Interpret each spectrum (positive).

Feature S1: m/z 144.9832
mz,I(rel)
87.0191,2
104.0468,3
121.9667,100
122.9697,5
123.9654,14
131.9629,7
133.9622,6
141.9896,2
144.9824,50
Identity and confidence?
Reads as inorganic or metal-containing ion. RT = 857 s

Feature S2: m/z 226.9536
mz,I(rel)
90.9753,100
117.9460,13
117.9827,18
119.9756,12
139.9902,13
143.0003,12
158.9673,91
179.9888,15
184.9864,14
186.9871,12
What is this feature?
Reads as inorganic or metal-containing ion. RT = 857 s

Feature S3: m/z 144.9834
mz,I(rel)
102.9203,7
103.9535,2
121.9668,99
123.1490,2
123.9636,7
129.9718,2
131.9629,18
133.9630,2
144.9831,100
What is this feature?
Ion formula probably C5H2N2NaS+. A better scan would help confirm this. Much of the strong signal is not assigned to this ion. RT = 858 s

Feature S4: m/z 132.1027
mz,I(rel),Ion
86.0960,90,C5H12N+ loss of CH2O2
87.0995,13,
118.0197,6,
120.0269,7,
121.9673,5,
132.1012,100,C6H14NO2+ (precursor)
What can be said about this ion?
Tentatively Leucine, CC(C)CC(N)C(=O)O or a related isomer (C6H13NO2, [M+H]+). Likely class: Carboxylic acids and derivatives. A better scan would help confirm this. RT = 858 s.
Structure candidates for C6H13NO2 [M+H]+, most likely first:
  Leucine, CC(C)CC(N)C(=O)O 0.59
  Isoleucine, CCC(C)C(N)C(=O)O 0.05
  something else 0.36

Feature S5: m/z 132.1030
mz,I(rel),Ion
86.0965,56,C5H12N+ loss of CH2O2
90.9771,4,
109.0152,4,
120.0269,6,
121.9649,2,
132.1030,100,C6H14NO2+ (precursor)
Which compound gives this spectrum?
Likely formula C6H13NO2 ([M+H]+, ion C6H14NO2+). RT = 860 s.
Structure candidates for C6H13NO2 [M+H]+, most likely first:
  Isoleucine, CCC(C)C(N)C(=O)O 0.30
  Leucine, CC(C)CC(N)C(=O)O 0.04
  something else 0.66

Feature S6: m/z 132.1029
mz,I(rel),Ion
86.0758,4,
86.0965,55,C5H12N+ loss of CH2O2
87.9405,2,
90.9644,4,
106.0144,6,
109.0179,3,
111.0232,6,
115.0774,5,
132.1021,100,C6H14NO2+ (precursor)
What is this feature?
Tentatively Leucine, CC(C)CC(N)C(=O)O or a related isomer (C6H13NO2, [M+H]+). Likely class: Carboxylic acids and derivatives. A better scan would help confirm this. RT = 861 s.
Structure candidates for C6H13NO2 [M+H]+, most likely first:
  Leucine, CC(C)CC(N)C(=O)O 0.67
  Isoleucine, CCC(C)C(N)C(=O)O 0.04
  something else 0.29

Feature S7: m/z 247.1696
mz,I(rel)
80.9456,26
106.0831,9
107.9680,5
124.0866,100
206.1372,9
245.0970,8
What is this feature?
Ion formula probably C16H23O2+. A better scan would help confirm this. RT = 862 s

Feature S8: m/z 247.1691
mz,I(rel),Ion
117.9778,7,
124.0861,100,C6H10N3+
221.1485,12,C10H17N6+ loss of C2H2
240.9992,4,
247.1668,10,C12H19N6+ (precursor)
Which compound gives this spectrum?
Ion formula probably C12H19N6+. A better scan would help confirm this. RT = 865 s

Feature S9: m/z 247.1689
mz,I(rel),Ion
80.9484,10,
124.0874,100,C6H10N3+
148.0844,11,
165.1151,6,C8H13N4+ loss of C4H6N2
188.9910,6,
190.1039,6,
194.8666,5,
204.1141,6,
206.1490,8,
247.1694,34,
Which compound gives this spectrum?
Ion formula probably C12H19N6+. A better scan would help confirm this. RT = 867 s

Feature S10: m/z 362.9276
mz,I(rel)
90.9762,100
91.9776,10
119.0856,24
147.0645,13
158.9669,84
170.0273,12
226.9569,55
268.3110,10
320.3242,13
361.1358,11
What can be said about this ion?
Reads as salt cluster ion (C2H9O10SNa6+). RT = 868 s

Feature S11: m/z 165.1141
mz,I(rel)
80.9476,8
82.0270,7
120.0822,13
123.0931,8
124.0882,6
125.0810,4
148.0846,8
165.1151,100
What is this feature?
Ion formula probably C8H13N4+. A better scan would help confirm this. RT = 869 s

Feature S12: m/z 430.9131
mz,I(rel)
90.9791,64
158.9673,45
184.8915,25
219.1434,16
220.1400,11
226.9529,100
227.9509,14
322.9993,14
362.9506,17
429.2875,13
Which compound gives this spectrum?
Reads as inorganic or metal-containing ion. A better scan would help confirm this. RT = 869 s

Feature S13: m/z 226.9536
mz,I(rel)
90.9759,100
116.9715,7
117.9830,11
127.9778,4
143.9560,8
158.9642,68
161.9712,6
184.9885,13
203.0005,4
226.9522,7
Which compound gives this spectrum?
Reads as inorganic or metal-containing ion. RT = 870 s

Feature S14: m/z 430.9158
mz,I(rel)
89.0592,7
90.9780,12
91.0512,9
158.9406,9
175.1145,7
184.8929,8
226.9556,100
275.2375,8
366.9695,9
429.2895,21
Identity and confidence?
Reads as inorganic or metal-containing ion. A better scan would help confirm this. RT = 870 s

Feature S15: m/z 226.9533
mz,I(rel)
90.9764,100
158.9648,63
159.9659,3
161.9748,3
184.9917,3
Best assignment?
Reads as inorganic or metal-containing ion. RT = 871 s

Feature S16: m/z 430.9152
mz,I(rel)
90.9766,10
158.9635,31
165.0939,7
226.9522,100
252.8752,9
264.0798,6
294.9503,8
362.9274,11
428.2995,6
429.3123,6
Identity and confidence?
Reads as inorganic or metal-containing ion. RT = 871 s

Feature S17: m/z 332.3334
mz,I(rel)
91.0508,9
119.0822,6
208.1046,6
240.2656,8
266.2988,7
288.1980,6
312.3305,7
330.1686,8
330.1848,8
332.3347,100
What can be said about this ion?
Ion formula probably C23H42N+. A better scan would help confirm this. RT = 872 s

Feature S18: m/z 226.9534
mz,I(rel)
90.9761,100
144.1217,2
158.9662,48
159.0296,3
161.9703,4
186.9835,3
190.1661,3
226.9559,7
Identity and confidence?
Reads as inorganic or metal-containing ion. RT = 872 s

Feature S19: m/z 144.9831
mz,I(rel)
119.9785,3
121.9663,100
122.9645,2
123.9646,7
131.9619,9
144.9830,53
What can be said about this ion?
Ion formula probably C5H2N2NaS+. A better scan would help confirm this. Much of the strong signal is not assigned to this ion. RT = 873 s

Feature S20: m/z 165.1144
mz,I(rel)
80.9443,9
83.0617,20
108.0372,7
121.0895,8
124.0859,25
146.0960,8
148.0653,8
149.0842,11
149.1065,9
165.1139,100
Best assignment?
Ion formula C8H13N4+; adduct and structure open. A better scan would help confirm this. RT = 873 s

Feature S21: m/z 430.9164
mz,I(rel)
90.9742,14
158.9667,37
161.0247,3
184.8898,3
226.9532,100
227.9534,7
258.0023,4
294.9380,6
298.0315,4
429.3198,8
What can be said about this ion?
Reads as inorganic or metal-containing ion. RT = 873 s

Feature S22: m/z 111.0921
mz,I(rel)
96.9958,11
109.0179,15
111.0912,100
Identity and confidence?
Ion formula probably C6H11N2+. A better scan would help confirm this. RT = 873 s

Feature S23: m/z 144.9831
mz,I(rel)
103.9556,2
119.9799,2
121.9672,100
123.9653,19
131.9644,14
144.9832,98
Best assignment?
Ion formula probably C5H2N2NaS+. A better scan would help confirm this. Much of the strong signal is not assigned to this ion. RT = 874 s

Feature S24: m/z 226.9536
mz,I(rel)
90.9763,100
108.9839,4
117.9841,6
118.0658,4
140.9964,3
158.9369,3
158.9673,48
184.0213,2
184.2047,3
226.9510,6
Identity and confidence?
Reads as salt cluster ion (C3HO4F3Na3+). A better scan would help confirm this. RT = 874 s

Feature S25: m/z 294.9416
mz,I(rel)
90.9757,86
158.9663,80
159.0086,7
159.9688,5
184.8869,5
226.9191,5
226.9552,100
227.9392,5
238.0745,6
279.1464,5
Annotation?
Reads as salt cluster ion (C4O4F6Na3+). RT = 874 s

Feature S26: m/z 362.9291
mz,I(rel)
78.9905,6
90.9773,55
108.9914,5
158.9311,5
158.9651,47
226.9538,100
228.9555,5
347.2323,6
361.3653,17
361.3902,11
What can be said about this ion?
Reads as inorganic or metal-containing ion. RT = 874 s

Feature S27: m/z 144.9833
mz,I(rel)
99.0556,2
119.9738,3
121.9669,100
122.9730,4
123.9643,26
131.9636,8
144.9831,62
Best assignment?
Ion formula probably C5H2N2NaS+. A better scan would help confirm this. Much of the strong signal is not assigned to this ion. RT = 875 s

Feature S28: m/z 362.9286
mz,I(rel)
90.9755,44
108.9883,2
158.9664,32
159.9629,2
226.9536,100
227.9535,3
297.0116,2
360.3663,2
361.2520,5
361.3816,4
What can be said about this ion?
Reads as inorganic or metal-containing ion. RT = 875 s

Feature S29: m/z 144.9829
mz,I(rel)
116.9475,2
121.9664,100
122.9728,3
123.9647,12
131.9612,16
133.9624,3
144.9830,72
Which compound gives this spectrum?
Ion formula probably C5H2N2NaS+. A better scan would help confirm this. Much of the strong signal is not assigned to this ion. RT = 876 s

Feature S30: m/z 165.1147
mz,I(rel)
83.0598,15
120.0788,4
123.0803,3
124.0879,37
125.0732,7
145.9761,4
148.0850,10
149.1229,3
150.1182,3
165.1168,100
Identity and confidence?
Ranked ion formulas (unconfirmed): C8H13N4+ (score 0.53, explains 44%). If right, neutral C8H12N4, [M+H]+. If C8H13N4+: peaks explained: 124.0879 C6H10N3+, 83.0598 C4H7N2+. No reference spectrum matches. RT = 876 s

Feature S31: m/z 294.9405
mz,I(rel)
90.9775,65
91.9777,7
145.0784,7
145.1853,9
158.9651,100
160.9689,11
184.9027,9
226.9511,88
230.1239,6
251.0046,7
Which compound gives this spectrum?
Reads as salt cluster ion (C4O4F6Na3+). RT = 876 s

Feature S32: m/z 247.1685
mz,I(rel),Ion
124.0227,2,
124.0879,100,C6H10N3+
125.0922,16,
148.0884,5,C8H10N3+ loss of C4H9N3
165.1152,5,
189.1089,4,
206.1404,7,C10H16N5+ loss of C2H3N
206.8725,2,
247.1696,31,
Identity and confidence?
Ion formula C12H19N6+; adduct and structure open. A better scan would help confirm this. RT = 877 s

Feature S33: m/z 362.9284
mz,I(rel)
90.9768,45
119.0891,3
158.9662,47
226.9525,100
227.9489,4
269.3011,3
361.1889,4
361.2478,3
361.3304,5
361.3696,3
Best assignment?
Reads as inorganic or metal-containing ion. RT = 877 s

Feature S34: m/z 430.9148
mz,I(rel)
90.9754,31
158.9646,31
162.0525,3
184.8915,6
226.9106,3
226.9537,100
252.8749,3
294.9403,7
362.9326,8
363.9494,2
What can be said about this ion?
Reads as inorganic or metal-containing ion. RT = 878 s

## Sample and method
Sample origin: Mus musculus
MS platform: maXis
Preparation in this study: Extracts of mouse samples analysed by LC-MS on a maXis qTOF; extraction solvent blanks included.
Model: MUP-uPA
Title: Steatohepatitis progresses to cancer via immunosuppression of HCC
Keywords: HCC, NAFLD, NASH
Repository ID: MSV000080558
